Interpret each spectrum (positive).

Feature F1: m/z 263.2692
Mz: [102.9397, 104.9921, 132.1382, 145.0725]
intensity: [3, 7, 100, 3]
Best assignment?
Ion formula probably C14H35N2O2+. Confidence 0.62. Elutes at 34.0 min.
Peaks:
  m/z 132.1382 C7H18NO+ (C7H17NO lost)

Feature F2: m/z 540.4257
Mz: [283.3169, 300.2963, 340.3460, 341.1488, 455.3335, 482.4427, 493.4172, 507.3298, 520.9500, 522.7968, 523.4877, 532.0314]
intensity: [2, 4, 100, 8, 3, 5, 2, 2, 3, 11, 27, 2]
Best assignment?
Composition C31H58NO6+; not identified further. This scan alone may not settle the call. Some main peaks are unassigned, so the spectrum may be mixed. Elutes at 33.4 min.

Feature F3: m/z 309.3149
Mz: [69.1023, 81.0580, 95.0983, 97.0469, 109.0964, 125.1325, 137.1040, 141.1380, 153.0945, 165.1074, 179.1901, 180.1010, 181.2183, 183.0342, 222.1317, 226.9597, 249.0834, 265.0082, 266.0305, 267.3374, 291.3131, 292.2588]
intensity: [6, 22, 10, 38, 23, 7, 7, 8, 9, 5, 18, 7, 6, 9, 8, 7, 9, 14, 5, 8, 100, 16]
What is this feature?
Composition C21H41O+; not identified further. This scan alone may not settle the call. Some main peaks are unassigned, so the spectrum may be mixed. Elutes at 34.2 min.

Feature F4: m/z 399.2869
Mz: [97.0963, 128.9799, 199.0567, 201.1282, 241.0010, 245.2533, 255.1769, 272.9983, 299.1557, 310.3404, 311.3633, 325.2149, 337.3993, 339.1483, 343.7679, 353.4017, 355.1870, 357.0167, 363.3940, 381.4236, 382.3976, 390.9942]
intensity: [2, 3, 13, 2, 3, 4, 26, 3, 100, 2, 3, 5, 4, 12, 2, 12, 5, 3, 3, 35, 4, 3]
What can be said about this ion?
Ion formula probably C24H40NaO3+. This scan alone may not settle the call. Some main peaks are unassigned, so the spectrum may be mixed. Elutes at 33.9 min.

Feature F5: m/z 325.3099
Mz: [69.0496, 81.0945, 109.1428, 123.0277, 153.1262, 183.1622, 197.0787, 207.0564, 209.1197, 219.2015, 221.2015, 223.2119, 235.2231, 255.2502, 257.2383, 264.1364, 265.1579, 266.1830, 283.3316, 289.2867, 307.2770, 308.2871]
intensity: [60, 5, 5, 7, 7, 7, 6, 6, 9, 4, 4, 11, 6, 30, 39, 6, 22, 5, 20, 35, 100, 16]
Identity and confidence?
Composition C21H41O2+; not identified further. This scan alone may not settle the call. Some main peaks are unassigned, so the spectrum may be mixed. Elutes at 33.8 min.

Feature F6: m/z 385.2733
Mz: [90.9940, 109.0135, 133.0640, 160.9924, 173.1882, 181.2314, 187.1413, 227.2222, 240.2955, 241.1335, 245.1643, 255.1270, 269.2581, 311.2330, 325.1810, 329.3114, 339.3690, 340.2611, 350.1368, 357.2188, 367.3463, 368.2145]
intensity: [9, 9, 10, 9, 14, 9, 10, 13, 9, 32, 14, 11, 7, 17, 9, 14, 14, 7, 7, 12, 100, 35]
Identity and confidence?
Ion formula probably C25H37O3+. This scan alone may not settle the call. Some main peaks are unassigned, so the spectrum may be mixed. Elutes at 33.3 min.

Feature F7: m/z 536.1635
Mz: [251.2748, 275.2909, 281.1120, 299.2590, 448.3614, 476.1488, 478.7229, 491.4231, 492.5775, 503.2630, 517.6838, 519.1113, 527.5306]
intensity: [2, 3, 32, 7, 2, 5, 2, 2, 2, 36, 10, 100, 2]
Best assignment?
Likely siloxane background ion. This scan alone may not settle the call. Confidence 0.93. Elutes at 35.3 min.

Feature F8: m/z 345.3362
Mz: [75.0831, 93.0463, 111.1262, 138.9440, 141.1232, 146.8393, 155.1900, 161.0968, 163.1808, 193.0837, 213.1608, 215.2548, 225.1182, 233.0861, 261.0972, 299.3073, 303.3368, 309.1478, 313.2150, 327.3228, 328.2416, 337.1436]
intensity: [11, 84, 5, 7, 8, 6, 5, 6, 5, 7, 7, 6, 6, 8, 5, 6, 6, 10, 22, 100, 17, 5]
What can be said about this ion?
Ion formula probably C21H45O3+. Some main peaks are unassigned, so the spectrum may be mixed. Elutes at 35.0 min.

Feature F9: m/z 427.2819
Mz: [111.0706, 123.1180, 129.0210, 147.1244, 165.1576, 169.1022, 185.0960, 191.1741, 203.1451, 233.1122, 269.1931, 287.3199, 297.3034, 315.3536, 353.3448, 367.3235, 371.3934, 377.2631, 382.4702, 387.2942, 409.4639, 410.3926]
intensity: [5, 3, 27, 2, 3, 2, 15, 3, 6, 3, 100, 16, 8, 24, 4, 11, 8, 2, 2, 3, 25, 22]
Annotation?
Ion formula probably C25H40NaO4+. This ion alone may not settle the call. Some main peaks are unassigned, so the spectrum may be mixed. Elutes at 34.5 min.

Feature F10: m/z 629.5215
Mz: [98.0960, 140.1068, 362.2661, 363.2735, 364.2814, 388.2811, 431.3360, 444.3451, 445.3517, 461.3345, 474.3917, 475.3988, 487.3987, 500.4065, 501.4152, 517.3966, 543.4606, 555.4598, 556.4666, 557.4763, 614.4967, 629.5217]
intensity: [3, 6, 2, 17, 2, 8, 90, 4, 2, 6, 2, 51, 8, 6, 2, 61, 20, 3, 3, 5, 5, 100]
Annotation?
Likely inorganic or metal-containing ion. This scan alone may not settle the call. Confidence 0.78. Elutes at 34.0 min.

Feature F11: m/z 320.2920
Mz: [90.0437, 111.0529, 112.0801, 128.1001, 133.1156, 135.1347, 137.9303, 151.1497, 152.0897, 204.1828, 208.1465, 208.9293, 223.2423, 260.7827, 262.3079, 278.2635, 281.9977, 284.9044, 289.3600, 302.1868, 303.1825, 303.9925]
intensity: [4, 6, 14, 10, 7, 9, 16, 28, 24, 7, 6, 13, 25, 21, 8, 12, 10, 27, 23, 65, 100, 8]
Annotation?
Composition C19H39NNaO+; not identified further. This ion alone may not settle the call. Some main peaks are unassigned, so the spectrum may be mixed. Elutes at 34.0 min.

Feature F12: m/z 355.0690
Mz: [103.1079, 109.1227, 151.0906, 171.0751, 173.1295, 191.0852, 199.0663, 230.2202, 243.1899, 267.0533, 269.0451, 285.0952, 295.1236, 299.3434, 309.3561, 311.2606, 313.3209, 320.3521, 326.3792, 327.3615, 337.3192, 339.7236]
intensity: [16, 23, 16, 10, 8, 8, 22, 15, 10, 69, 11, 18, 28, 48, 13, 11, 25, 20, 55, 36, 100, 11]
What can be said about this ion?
Likely siloxane background ion. This scan alone may not settle the call. Confidence 0.93. Elutes at 33.3 min.

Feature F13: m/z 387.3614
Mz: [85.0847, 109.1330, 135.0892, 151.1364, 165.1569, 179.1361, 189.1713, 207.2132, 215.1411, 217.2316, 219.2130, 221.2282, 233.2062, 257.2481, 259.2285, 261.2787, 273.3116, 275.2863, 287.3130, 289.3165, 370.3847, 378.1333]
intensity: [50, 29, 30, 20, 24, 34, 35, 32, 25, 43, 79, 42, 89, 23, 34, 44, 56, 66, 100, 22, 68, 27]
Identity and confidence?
Composition C27H47O+; not identified further. This scan alone may not settle the call. Some main peaks are unassigned, so the spectrum may be mixed. Elutes at 34.4 min.

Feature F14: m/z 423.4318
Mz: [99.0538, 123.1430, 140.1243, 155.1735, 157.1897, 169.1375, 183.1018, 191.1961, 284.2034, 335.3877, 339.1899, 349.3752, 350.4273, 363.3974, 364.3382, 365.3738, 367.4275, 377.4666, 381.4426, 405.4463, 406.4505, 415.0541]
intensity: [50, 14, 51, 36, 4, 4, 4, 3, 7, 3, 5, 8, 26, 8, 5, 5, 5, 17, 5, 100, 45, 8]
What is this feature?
Ion formula probably C27H55N2O+. This scan alone may not settle the call. Some main peaks are unassigned, so the spectrum may be mixed. Elutes at 34.4 min.

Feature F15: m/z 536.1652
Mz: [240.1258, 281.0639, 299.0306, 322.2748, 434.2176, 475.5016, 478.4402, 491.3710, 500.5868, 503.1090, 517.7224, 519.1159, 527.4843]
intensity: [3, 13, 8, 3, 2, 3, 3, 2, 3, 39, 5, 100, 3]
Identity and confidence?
Likely siloxane background ion. This scan alone may not settle the call. Confidence 0.93. Elutes at 33.4 min.

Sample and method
Species: Homo sapiens
Instrument: LTQ Orbitrap Velos
Preparation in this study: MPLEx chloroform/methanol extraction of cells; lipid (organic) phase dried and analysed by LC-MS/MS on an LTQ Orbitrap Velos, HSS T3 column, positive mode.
Run details: method: lipidomics LC-MS/MS, positive mode, HSS T3, LTQ Orbitrap Velos; material: primary lung fibroblasts; time: 12 h; treatment: mock infection (no virus)
Project: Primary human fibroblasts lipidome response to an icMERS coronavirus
